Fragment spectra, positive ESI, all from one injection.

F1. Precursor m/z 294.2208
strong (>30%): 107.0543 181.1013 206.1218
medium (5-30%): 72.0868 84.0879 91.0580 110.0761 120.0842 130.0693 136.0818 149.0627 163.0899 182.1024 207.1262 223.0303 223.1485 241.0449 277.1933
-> Ion formula probably C16H28N3O2+. Much of the strong signal is not assigned to this ion. It comes off at 3.4 min.

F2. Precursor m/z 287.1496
strong (>30%): 215.1290 [C11H19O4+ loss of CH5NaO2] 287.1497 [precursor]
medium (5-30%): 92.0541 107.0549 108.0490 119.0908 156.0151
weak (<5%): 110.0739 120.0874 130.0680 131.0890 147.1211 159.0976 203.1096 243.0875 [C9H16NaO6+ loss of C3H8] 285.1357
-> Ion C12H24NaO6+, likely [M+Na]+ of C12H24O6; structure open. A better scan would help confirm this. Confidence 0.83. It comes off at 3.5 min.
Candidates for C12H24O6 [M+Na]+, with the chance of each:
  3-[2-[2-(2-propoxyethoxy)ethoxy]ethoxy]propanoic acid, CCCOCCOCCOCCOCCC(=O)O 39%
  not listed 61%

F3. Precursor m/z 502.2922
strong (>30%): 236.1315 502.2924 [precursor]
medium (5-30%): 72.0872 137.0641 235.1475 237.1347 250.1477 253.1573 [C13H21N2O3+] 306.2198 [C17H28N3O2+] 307.2053 324.2314 485.2661 [C27H37N2O6+ loss of NH3]
weak (<5%): 179.0742 206.1210 308.2074 486.2686
-> Ion formula probably C27H40N3O6+. Confidence 0.60. It comes off at 3.5 min.
Candidates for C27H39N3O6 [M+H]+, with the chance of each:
  COc1cc(CCC(=O)NCCCN(CCCCN)C(=O)CCc2ccc(O)c(OC)c2)ccc1O (in silico) 9%
  COc1cc(CCC(=O)NCCCCNCCCNC(=O)CCc2ccc(O)c(OC)c2)ccc1O (in silico) 4%
  not listed 87%

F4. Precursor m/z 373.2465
strong (>30%): 86.1028 132.1075 196.1469 197.1329 [C15H17+] 242.1538 243.1376
medium (5-30%): 83.0665 84.0500 120.0864 129.0695 [C10H9+] 131.1225 214.1604 [C15H20N+] 215.1426 [C15H19O+] 225.1290 252.1400 260.1660 [C16H22NO2+] 312.1616 315.1705 [C13H23N4O5+ loss of C4H10]
-> Ion C17H33N4O5+, likely [M+H]+ of C17H32N4O5; structure open. Confidence 0.88. It comes off at 3.4 min.

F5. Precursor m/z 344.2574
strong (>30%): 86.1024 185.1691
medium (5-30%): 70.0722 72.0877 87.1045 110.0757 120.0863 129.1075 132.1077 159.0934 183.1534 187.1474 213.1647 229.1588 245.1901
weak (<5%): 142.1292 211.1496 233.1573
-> Ion C17H34N3O4+, likely [M+H]+ of C17H33N3O4; structure open. Much of the strong signal is not assigned to this ion. It comes off at 3.4 min.

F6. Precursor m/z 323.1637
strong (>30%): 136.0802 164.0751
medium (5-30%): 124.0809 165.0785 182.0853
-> The ion is C16H23N2O5+. A better scan would help confirm this. Much of the strong signal is not assigned to this ion. It comes off at 3.5 min.

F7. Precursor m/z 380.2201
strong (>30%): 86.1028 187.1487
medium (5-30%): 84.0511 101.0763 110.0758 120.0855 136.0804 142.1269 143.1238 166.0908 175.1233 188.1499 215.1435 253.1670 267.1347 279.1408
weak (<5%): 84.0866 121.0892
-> Ion C19H30N3O5+, likely [M+H]+ of C19H29N3O5; structure open. It comes off at 3.5 min.

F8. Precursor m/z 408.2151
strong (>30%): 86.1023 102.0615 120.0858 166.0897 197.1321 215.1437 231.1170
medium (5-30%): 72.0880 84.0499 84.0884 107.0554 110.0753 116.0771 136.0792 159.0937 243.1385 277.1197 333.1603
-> Ion C20H30N3O6+, likely [M+H]+ of C20H29N3O6; structure open. It comes off at 3.6 min.

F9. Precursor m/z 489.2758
strong (>30%): 86.1022 120.0860 145.0655 [C10H9O+] 199.1484 [C15H19+] 227.1436 [C16H19O+]
medium (5-30%): 84.0870 98.1019 116.0751 136.0799 159.0951 171.1529 198.0902 200.1506 228.1444 229.1586 231.1385 [C15H19O2+] 233.1677 [C14H21N2O+] 263.1403 [C14H19N2O3+]
-> Ion formula probably C25H37N4O6+. Confidence 0.64. It comes off at 3.7 min.

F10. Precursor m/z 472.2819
strong (>30%): 177.0591 206.1216 236.1315 455.2548 [C26H35N2O5+ loss of NH3] 472.2832 [precursor]
medium (5-30%): 86.1025 137.0643 157.1129 201.1281 [C14H17O+] 207.1242 229.1228 [C15H17O2+] 229.1576 [C11H21N2O3+] 235.1476 243.1382 255.1034 [C16H15O3+] 277.1942 294.2206 [C16H28N3O2+] 307.2025 [C17H27N2O3+]
-> Ion formula probably C26H38N3O5+. A better scan would help confirm this. Confidence 0.64. It comes off at 3.6 min.

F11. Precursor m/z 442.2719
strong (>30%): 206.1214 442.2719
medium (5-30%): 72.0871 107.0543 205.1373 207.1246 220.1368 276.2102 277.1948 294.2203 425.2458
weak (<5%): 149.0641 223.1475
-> Ion formula probably C25H36N3O4+. A better scan would help confirm this. Much of the strong signal is not assigned to this ion. It comes off at 3.4 min.

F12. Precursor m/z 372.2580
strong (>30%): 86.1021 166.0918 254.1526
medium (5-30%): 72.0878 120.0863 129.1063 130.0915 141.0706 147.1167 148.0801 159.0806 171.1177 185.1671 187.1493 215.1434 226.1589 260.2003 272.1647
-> No formula scored well. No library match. It comes off at 3.6 min.

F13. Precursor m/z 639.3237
strong (>30%): 116.0756 263.1426 265.1572 [C14H21N2O3+] 293.1526 295.1678 [C15H23N2O4+] 313.1791 323.1631 [C16H23N2O5+] 440.2194
medium (5-30%): 120.0857 211.1487 [C16H19+] 253.1576 [C13H21N2O3+] 264.1450 279.1368 [C14H19N2O4+] 296.1730 331.1890 [C15H27N2O6+] 341.1723 [C16H25N2O6+] 470.2305 555.2848
-> Ion formula probably C30H47N4O11+. Confidence 0.64. It comes off at 3.5 min.
Candidates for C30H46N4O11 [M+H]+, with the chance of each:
  CC(C)CC(NC(=O)C(NCC(=O)C(O)C(O)C(O)CO)C(C)O)C(=O)NC(Cc1ccccc1)C(=O)N1CCCC1C(=O)O (in silico) 14%
  not listed 86%

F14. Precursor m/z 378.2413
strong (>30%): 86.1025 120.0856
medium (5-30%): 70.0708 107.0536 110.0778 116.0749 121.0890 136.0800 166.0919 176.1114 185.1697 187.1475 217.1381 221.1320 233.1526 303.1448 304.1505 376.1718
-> Ion formula probably C20H32N3O4+. Much of the strong signal is not assigned to this ion. It comes off at 3.7 min.

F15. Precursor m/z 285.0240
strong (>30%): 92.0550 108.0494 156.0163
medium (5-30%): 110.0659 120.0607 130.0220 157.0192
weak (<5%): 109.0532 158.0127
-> Ion formula probably C10H10ClN4O2S+. A better scan would help confirm this. Much of the strong signal is not assigned to this ion. It comes off at 3.4 min.

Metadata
Source: Mus musculus
Mass spectrometer: impact
Preparation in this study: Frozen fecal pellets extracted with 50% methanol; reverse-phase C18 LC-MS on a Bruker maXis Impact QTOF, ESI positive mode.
Health: healthy
Time: day 3 post-infection
Latitude and longitude as deposited: 32.84 N, 117.26 W
Treatment: uninfected control
Method: LC-MS C18 positive ESI, maXis Impact
Infection phase: post
Material: feces
Extract: 50% methanol
Tags: Chagas, fecal, Trypanosoma cruzi
MassIVE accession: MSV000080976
